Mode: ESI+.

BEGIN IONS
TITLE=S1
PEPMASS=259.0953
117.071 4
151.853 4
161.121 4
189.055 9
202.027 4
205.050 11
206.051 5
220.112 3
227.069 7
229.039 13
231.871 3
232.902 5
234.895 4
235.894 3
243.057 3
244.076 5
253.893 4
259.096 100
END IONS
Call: The ion is C15H15O4+. This scan alone may not settle the call. It comes off at 724 s.

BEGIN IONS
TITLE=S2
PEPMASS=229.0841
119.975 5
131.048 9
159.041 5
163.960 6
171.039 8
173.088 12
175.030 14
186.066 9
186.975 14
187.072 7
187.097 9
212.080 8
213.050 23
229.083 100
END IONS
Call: The ion is C14H13O3+. This scan alone may not settle the call. It comes off at 728 s.

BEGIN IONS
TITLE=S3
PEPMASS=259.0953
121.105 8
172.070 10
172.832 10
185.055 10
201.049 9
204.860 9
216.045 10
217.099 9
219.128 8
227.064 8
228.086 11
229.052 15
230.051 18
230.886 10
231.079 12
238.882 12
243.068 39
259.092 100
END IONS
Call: The ion is C15H15O4+. This scan alone may not settle the call. It comes off at 729 s.

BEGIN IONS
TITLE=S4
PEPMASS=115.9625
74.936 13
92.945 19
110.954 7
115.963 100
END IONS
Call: Likely inorganic or metal-containing ion. Confidence 0.80. It comes off at 730 s.

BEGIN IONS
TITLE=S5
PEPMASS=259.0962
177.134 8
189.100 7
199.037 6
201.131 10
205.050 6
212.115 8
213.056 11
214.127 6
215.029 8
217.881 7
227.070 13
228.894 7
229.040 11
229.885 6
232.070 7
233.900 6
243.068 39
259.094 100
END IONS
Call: The ion is C15H15O4+. This scan alone may not settle the call. It comes off at 731 s.

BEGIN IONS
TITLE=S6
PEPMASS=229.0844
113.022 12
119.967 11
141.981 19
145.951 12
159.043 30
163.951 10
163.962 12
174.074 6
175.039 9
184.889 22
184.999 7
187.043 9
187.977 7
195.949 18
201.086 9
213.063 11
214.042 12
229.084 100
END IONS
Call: The ion is C14H13O3+. This scan alone may not settle the call. It comes off at 732 s.

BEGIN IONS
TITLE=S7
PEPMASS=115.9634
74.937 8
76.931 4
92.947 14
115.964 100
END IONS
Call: Likely inorganic or metal-containing ion. Confidence 0.80. It comes off at 733 s.

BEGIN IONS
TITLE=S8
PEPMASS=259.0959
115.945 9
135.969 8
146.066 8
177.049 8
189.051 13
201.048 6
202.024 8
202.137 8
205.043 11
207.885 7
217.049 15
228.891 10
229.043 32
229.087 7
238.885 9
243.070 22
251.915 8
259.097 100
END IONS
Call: Best ion formula, uncertain: C15H15O4+. It comes off at 733 s.

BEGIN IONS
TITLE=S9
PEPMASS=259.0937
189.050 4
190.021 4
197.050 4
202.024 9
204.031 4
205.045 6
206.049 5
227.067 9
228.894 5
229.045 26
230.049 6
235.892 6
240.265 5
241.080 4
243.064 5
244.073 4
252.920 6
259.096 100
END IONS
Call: Formula candidates: C8H20O7P+ 0.42. Losses from the precursor: H2O to 241.080, CH4O to 227.067. It comes off at 737 s.

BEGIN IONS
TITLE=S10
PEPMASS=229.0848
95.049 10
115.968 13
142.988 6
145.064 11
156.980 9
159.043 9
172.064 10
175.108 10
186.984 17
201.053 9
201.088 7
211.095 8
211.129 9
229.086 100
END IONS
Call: The ion is C14H13O3+. This scan alone may not settle the call. It comes off at 740 s.

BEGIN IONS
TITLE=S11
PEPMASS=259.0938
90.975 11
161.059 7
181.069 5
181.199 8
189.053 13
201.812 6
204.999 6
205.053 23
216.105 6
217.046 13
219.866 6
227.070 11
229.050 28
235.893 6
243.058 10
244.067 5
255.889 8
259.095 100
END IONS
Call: The ion is C15H15O4+. This scan alone may not settle the call. It comes off at 744 s.

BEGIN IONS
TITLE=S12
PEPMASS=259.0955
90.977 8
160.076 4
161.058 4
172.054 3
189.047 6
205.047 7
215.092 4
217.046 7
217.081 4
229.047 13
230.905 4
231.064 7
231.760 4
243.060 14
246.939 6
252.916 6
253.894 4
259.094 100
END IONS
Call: The ion is C15H15O4+. This scan alone may not settle the call. It comes off at 745 s.

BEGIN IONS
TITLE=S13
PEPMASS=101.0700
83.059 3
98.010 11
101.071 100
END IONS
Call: The ion is C4H9N2O+. This scan alone may not settle the call. It comes off at 747 s.

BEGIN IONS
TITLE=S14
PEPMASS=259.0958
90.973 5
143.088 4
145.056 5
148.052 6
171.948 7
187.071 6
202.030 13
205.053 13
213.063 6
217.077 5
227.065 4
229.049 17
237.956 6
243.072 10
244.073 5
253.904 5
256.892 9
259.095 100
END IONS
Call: The ion is C15H15O4+. This scan alone may not settle the call. It comes off at 748 s.

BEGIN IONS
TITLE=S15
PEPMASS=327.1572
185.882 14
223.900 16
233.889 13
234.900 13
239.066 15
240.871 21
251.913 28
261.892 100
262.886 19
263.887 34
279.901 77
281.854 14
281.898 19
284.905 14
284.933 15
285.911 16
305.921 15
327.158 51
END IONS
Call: Best ion formula, uncertain: C20H23O4+. This scan alone may not settle the call. Some main peaks are unassigned, so the spectrum may be mixed. It comes off at 751 s.

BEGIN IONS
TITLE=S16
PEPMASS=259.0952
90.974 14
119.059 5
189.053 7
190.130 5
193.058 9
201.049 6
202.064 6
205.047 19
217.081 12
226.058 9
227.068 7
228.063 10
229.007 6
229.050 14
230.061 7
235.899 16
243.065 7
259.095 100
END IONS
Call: Best ion formula, uncertain: C15H15O4+. It comes off at 754 s.

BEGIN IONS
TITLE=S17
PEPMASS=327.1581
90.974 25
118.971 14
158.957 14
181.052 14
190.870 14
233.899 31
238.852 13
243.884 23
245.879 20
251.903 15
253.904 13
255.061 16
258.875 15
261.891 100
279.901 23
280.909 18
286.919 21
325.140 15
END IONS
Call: Best ion formula, uncertain: C20H23O4+. This scan alone may not settle the call. Some main peaks are unassigned, so the spectrum may be mixed. It comes off at 757 s.

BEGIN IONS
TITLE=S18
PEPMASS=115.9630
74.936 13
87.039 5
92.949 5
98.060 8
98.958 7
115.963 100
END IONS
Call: Likely inorganic or metal-containing ion. This scan alone may not settle the call. Confidence 0.76. It comes off at 763 s.

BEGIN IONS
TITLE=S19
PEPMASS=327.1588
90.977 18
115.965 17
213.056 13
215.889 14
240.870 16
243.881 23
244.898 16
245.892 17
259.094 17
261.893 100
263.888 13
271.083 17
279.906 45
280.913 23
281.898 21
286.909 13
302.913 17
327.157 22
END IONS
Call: Best ion formula, uncertain: C20H23O4+. This scan alone may not settle the call. Some main peaks are unassigned, so the spectrum may be mixed. It comes off at 766 s.

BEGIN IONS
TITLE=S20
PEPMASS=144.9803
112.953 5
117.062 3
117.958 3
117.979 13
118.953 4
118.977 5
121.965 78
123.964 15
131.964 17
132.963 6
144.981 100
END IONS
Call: Likely inorganic or metal-containing ion. Confidence 0.80. It comes off at 766 s.

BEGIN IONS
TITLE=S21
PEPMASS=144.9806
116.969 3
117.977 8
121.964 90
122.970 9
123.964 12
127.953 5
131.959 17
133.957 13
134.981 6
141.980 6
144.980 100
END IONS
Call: Likely inorganic or metal-containing ion. Confidence 0.80. It comes off at 767 s.

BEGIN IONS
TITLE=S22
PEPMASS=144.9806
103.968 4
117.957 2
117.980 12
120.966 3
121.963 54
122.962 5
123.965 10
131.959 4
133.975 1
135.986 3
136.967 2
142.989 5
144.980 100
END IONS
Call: Likely inorganic or metal-containing ion. Confidence 0.80. It comes off at 769 s.

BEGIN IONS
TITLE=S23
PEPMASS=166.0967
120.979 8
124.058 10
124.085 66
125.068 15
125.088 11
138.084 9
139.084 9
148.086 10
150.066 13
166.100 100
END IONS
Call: Formula candidates: C8H12N3O+ 0.76. If right, neutral C8H11N3O, [M+H]+. Assuming C8H12N3O+: fragments: 150.066 C7H8N3O+, 148.086 C8H10N3+, 139.084 C7H11N2O+, 124.085 C6H10N3+. Losses from the precursor: HCN to 139.084, C2H2O to 124.085. It comes off at 771 s.

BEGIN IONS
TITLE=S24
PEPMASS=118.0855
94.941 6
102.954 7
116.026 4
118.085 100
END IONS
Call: Best ion formula, uncertain: C5H12NO2+. This scan alone may not settle the call. It comes off at 778 s.

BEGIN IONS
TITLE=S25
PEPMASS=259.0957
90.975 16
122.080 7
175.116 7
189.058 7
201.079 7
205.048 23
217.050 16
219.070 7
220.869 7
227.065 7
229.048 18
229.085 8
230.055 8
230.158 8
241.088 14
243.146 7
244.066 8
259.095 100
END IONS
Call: [M+H]+ of C15H14O4; a weak lead is Ptaeroxylin, CC1=CCc2c(cc3oc(C)cc(=O)c3c2O)OC1 or something close to it. It comes off at 778 s.

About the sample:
Species: Citrus sinensis
Acquired on: maXis 4G
Preparation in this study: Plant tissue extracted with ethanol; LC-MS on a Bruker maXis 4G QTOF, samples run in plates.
Hlb disease rating: 3
Material: Roots
Genotype: rootstock: Swingle
Strain: Valencia
Title: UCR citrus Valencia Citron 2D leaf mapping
